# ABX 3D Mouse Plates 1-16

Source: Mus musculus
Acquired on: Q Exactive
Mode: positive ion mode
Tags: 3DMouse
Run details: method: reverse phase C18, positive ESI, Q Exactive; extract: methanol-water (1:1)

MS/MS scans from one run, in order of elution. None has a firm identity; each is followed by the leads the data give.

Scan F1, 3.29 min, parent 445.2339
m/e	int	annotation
70.066	23
72.081	640	C4H10N+
86.097	88	C5H12N+
89.107	20
137.060	503	C8H9O2+
179.071	159	C10H11O3+
249.160	49	C14H21N2O2+
250.144	999	C14H20NO3+
251.147	69
267.171	759	C14H23N2O3+
268.174	52
445.234	197	C24H33N2O6+ (precursor)
Annotation: [M+H]+ of C24H32N2O6; best candidate, uncertain: JBIR-94, COc1cc(CCC(=O)NCCCCNC(=O)CCc2ccc(O)c(OC)c2)ccc1O.
Candidates for C24H32N2O6 [M+H]+, with the chance of each: JBIR-94, COc1cc(CCC(=O)NCCCCNC(=O)CCc2ccc(O)c(OC)c2)ccc1O 70%; not listed 30%

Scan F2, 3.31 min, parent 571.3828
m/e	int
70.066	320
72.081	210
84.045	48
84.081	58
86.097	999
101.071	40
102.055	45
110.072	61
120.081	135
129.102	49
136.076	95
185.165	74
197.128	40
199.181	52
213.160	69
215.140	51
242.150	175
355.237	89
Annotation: By mass alone: 136.076 C8H10NO+, 120.081 C8H10N+, 86.097 C5H12N+, 84.081 C5H10N+, 72.081 C4H10N+, 70.066 C4H8N+. Often a marker: 86.097 (leucine or isoleucine immonium), 70.066 (proline immonium); isomers are possible. No confident formula. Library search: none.

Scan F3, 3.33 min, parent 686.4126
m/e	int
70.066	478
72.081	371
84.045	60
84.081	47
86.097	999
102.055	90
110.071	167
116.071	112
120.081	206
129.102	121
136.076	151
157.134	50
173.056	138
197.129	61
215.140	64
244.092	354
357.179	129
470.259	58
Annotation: By mass alone: 173.056 C6H9N2O4+, 157.134 C8H17N2O+, 136.076 C8H10NO+, 129.102 C6H13N2O+, 120.081 C8H10N+, 116.071 C5H10NO2+, 110.071 C5H8N3+, 102.055 C4H8NO2+, 86.097 C5H12N+, 84.045 C4H6NO+, 72.081 C4H10N+, 70.066 C4H8N+. Often a marker: 136.076 (tyrosine immonium), 120.081 (phenylalanine immonium), 110.071 (histidine immonium); isomers are possible. No confident formula. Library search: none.

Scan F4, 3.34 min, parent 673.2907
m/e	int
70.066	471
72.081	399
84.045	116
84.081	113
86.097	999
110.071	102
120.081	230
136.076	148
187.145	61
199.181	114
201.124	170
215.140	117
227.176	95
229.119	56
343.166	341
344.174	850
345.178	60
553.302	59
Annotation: By mass alone: 136.076 C8H10NO+, 120.081 C8H10N+, 110.071 C5H8N3+, 86.097 C5H12N+, 84.081 C5H10N+, 84.045 C4H6NO+, 72.081 C4H10N+, 70.066 C4H8N+. Often a marker: 120.081 (phenylalanine immonium), 86.097 (leucine or isoleucine immonium), 70.066 (proline immonium); isomers are possible. Tentative formulas, best first: C41H41N2O7+ 0.09. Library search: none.

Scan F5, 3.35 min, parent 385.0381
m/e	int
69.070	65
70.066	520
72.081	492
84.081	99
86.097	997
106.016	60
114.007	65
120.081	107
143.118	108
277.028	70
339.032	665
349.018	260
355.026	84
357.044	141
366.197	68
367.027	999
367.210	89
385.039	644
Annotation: Precursor loses H2O to 367.027, CO to 357.044, 2 H2O to 349.018, CH2O2 to 339.032. By mass alone: 120.081 C8H10N+, 86.097 C5H12N+, 84.081 C5H10N+, 72.081 C4H10N+, 70.066 C4H8N+, 69.070 C5H9+. Often a marker: 86.097 (leucine or isoleucine immonium), 70.066 (proline immonium); isomers are possible. Tentative formulas, best first: C11H19N2O7P2S+ 0.11. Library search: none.

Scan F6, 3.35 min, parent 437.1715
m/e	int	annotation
70.066	273	C4H8N+
72.081	826	C4H10N+
74.060	102	C3H8NO+
84.045	47	C4H6NO+
84.081	105	C5H10N+
86.097	536	C5H12N+
110.072	103
120.081	129	C8H10N+
129.103	47	C6H13N2O+
211.105	49
324.190	132
349.069	50
366.100	79
378.098	999	C21H16NO6+ (C3H9N lost)
379.101	106
420.145	736	C24H22NO6+ (NH3 lost)
421.148	50
437.170	279	C24H25N2O6+ (precursor)
Annotation: Tentative composition C24H25N2O6+.

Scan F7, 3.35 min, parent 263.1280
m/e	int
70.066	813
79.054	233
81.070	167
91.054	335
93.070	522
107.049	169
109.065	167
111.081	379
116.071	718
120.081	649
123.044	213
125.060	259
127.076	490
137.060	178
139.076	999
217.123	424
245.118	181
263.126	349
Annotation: Precursor loses H2O to 245.118, CH2O2 to 217.123. By mass alone: 137.060 C8H9O2+, 127.076 C7H11O2+, 125.060 C7H9O2+, 123.044 C7H7O2+, 120.081 C8H10N+, 116.071 C5H10NO2+, 111.081 C7H11O+, 109.065 C7H9O+, 107.049 C7H7O+, 93.070 C7H9+, 91.054 C7H7+, 81.070 C6H9+, 79.054 C6H7+, 70.066 C4H8N+. Often a marker: 120.081 (phenylalanine immonium), 91.054 (benzyl or tropylium), 70.066 (proline immonium); isomers are possible. No confident formula. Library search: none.

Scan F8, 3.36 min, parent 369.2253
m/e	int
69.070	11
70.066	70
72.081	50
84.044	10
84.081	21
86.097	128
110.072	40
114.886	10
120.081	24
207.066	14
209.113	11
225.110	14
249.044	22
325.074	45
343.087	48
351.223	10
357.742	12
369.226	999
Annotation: By mass alone: 120.081 C8H10N+, 110.072 C5H8N3+, 86.097 C5H12N+, 84.081 C5H10N+, 84.044 C4H6NO+, 72.081 C4H10N+, 70.066 C4H8N+, 69.070 C5H9+. Often a marker: 120.081 (phenylalanine immonium), 110.072 (histidine immonium), 86.097 (leucine or isoleucine immonium); isomers are possible. No confident formula. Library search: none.

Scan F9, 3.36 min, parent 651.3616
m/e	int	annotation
70.066	318	C4H8N+
72.081	266	C4H10N+
86.097	892	C5H12N+
116.071	449	C5H10NO2+
120.081	346	C8H10N+
198.092	188	C13H12NO+
212.129	366	C11H18NO3+
229.156	245	C11H21N2O3+
264.123	804	C14H18NO4+
311.175	999	C19H23N2O2+
339.172	422	C20H23N2O3+
341.187	960	C20H25N2O3+
359.197	788	C20H27N2O4+
369.182	522	C21H25N2O4+
377.209	216	C20H29N2O5+
387.192	385	C21H27N2O5+
452.254	290
482.265	290
Annotation: Tentative composition C32H51N4O10+.

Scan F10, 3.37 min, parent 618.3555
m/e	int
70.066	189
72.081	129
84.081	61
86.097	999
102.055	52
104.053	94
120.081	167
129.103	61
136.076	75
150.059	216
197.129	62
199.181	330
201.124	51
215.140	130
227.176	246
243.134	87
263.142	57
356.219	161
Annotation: By mass alone: 136.076 C8H10NO+, 129.103 C6H13N2O+, 120.081 C8H10N+, 102.055 C4H8NO2+, 86.097 C5H12N+, 84.081 C5H10N+, 72.081 C4H10N+, 70.066 C4H8N+. Often a marker: 120.081 (phenylalanine immonium), 86.097 (leucine or isoleucine immonium), 70.066 (proline immonium); isomers are possible. No confident formula. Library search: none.

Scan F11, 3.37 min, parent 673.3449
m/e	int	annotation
70.066	506	C4H8N+
72.081	468	C4H10N+
84.045	82	C4H6NO+
86.097	999	C5H12N+
101.071	75	C4H9N2O+
102.055	73	C4H8NO2+
110.071	173	C5H8N3+
120.081	197	C8H10N+
129.102	130	C6H13N2O+
136.076	140	C8H10NO+
201.123	120	C9H17N2O3+
215.139	145	C10H19N2O3+
229.119	70	C10H17N2O4+
343.165	162	C19H23N2O4+
344.174	376	C20H23N3NaO+
511.290	182	C26H40N4NaO5+
553.302	184
673.346	344	C32H50N4NaO10+ (precursor)
Annotation: Likely formula C32H50N4O10 ([M+Na]+, ion C32H50N4NaO10+). This scan alone may not settle the call.

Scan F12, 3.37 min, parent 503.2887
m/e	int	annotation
70.066	463	C4H8N+
72.081	286	C4H10N+
84.045	43	C4H6NO+
84.081	153	C5H10N+
86.097	999	C5H12N+
87.100	45
110.071	151	C5H8N3+
112.113	58	C7H14N+
116.071	412	C5H10NO2+
120.081	492	C8H10N+
129.103	104	C6H13N2O+
136.076	115	C8H10NO+
169.134	164	C9H17N2O+
173.129	42	C8H17N2O2+
213.160	578	C11H21N2O2+
241.155	344	C12H21N2O3+
263.140	286	C14H19N2O3+
503.291	111	C26H39N4O6+ (precursor)
Annotation: Likely formula C26H38N4O6 ([M+H]+, ion C26H39N4O6+).

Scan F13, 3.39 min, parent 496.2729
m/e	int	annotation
55.055	42	C4H7+
69.070	46	C5H9+
70.066	501	C4H8N+
72.081	310	C4H10N+
84.045	164	C4H6NO+
84.081	175	C5H10N+
86.097	999	C5H12N+
104.053	45	C4H10NS+
110.072	146
120.081	309	C8H10N+
126.022	320	C2H8NO3S+
129.103	54
136.076	73	C8H10NO+
187.145	52
196.028	115	C5H10NO5S+
335.239	131	C24H31O+
353.249	41	C24H33O2+
478.264	61	C26H40NO5S+ (H2O lost)
Annotation: Tentative composition C26H42NO6S+. This spectrum alone may not be enough to confirm it.

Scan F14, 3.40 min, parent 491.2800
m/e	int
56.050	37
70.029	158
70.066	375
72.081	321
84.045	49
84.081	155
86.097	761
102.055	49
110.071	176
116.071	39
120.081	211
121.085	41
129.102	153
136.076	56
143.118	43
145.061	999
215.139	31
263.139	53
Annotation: By mass alone: 145.061 C5H9N2O3+, 136.076 C8H10NO+, 129.102 C6H13N2O+, 120.081 C8H10N+, 110.071 C5H8N3+, 86.097 C5H12N+, 84.081 C5H10N+, 72.081 C4H10N+, 70.066 C4H8N+, 70.029 C3H4NO+. Often a marker: 120.081 (phenylalanine immonium), 110.071 (histidine immonium), 86.097 (leucine or isoleucine immonium); isomers are possible. No confident formula. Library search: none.

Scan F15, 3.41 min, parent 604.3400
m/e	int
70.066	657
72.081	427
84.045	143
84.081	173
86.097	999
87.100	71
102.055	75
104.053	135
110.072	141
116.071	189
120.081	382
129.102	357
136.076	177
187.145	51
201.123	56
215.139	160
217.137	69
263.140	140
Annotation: By mass alone: 136.076 C8H10NO+, 129.102 C6H13N2O+, 120.081 C8H10N+, 116.071 C5H10NO2+, 102.055 C4H8NO2+, 86.097 C5H12N+, 84.081 C5H10N+, 84.045 C4H6NO+, 72.081 C4H10N+, 70.066 C4H8N+. Often a marker: 136.076 (tyrosine immonium), 120.081 (phenylalanine immonium), 86.097 (leucine or isoleucine immonium); isomers are possible. No confident formula. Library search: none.
